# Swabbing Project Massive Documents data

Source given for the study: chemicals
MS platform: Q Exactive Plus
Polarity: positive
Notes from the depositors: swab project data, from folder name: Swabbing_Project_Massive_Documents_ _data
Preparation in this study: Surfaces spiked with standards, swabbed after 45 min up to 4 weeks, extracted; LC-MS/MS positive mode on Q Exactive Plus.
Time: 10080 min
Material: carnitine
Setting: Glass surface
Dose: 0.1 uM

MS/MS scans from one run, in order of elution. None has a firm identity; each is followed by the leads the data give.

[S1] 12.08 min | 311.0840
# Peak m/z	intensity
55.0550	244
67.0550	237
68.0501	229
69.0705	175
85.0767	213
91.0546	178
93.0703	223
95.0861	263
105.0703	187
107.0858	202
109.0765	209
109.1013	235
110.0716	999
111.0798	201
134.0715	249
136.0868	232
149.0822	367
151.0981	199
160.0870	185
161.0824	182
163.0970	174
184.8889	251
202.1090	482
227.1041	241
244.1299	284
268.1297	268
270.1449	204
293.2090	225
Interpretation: By mass alone: 109.1013 C8H13+, 109.0765 C6H9N2+, 107.0858 C8H11+, 105.0703 C8H9+, 95.0861 C7H11+, 93.0703 C7H9+, 91.0546 C7H7+, 85.0767 C4H9N2+, 69.0705 C5H9+, 68.0501 C4H6N+, 67.0550 C5H7+, 55.0550 C4H7+. Possible markers: 91.0546 (benzyl or tropylium).

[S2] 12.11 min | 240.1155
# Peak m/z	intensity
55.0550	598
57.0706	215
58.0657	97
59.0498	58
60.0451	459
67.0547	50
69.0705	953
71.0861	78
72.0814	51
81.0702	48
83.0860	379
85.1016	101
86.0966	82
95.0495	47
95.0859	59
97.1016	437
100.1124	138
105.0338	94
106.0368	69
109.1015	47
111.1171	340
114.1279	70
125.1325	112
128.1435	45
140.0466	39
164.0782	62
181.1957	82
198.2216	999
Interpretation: Likely formula C13H18ClNO ([M+H]+, ion C13H19ClNO+). This scan alone may not settle the call.
Assigned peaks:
m/z 125.1325 C9H17+
m/z 114.1279 C7H16N+
m/z 111.1171 C8H15+
m/z 109.1015 C8H13+
m/z 105.0338 C7H5O+
m/z 100.1124 C6H14N+
m/z 97.1016 C7H13+
m/z 95.0859 C7H11+
m/z 95.0495 C6H7O+
m/z 86.0966 C5H12N+
m/z 85.1016 C6H13+
m/z 83.0860 C6H11+
m/z 81.0702 C6H9+
m/z 72.0814 C4H10N+
m/z 71.0861 C5H11+
m/z 69.0705 C5H9+
m/z 67.0547 C5H7+
m/z 60.0451 C2H6NO+
m/z 59.0498 C3H7O+
m/z 58.0657 C3H8N+
m/z 57.0706 C4H9+
m/z 55.0550 C4H7+

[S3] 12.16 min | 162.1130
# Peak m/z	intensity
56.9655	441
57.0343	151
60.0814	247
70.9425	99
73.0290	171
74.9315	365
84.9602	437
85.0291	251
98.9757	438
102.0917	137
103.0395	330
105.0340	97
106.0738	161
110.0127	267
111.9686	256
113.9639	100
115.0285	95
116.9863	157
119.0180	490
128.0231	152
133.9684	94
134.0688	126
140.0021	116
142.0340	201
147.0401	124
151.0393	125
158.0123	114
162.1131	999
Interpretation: Composition C7H16NO3+; not identified further. Some main peaks are unassigned, so the spectrum may be mixed.

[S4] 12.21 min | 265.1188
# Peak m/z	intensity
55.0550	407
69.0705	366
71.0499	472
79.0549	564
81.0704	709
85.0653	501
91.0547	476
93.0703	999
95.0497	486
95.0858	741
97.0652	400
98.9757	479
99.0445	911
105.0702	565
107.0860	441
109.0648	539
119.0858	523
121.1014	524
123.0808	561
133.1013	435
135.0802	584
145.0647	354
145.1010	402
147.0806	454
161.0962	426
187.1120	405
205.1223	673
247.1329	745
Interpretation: Tentative composition C13H17N2O4+. This scan alone may not settle the call.
Assigned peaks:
m/z 161.0962 C11H13O+
m/z 147.0806 C10H11O+
m/z 145.1010 C11H13+
m/z 145.0647 C10H9O+
m/z 135.0802 C9H11O+
m/z 133.1013 C10H13+
m/z 123.0808 C8H11O+
m/z 119.0858 C9H11+
m/z 109.0648 C7H9O+
m/z 107.0860 C8H11+
m/z 105.0702 C8H9+
m/z 99.0445 C5H7O2+
m/z 97.0652 C6H9O+
m/z 95.0858 C7H11+
m/z 95.0497 C6H7O+
m/z 93.0703 C7H9+
m/z 91.0547 C7H7+
m/z 85.0653 C5H9O+
m/z 81.0704 C6H9+
m/z 79.0549 C6H7+
m/z 71.0499 C4H7O+
m/z 69.0705 C5H9+
m/z 55.0550 C4H7+
Possible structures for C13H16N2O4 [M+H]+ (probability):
17% Phenylacetylglutamine, NC(=O)CCC(NC(=O)Cc1ccccc1)C(=O)O
83% something else
